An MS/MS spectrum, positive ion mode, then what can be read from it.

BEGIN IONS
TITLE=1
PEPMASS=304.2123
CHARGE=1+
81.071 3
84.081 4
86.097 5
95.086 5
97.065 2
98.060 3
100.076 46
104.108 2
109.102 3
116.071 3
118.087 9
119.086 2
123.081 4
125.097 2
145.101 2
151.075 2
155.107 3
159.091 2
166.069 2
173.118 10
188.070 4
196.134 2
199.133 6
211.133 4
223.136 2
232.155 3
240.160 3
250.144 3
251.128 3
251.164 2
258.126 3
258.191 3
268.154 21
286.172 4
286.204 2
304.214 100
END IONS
C15H30NO5+; most likely C15H29NO5 as [M+H]+. No structure assigned. A better scan would help confirm this. Elutes at 233 s.

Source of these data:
Sample origin: Mus musculus
Instrument: Q Exactive
Study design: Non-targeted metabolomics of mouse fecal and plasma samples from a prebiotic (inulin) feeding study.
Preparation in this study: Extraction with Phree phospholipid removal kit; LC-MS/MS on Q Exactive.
Material: feces
Treatment: inulin prebiotic
Extract: Phree phospholipid removal kit
Study: Plasma and Fecal Samples
Repository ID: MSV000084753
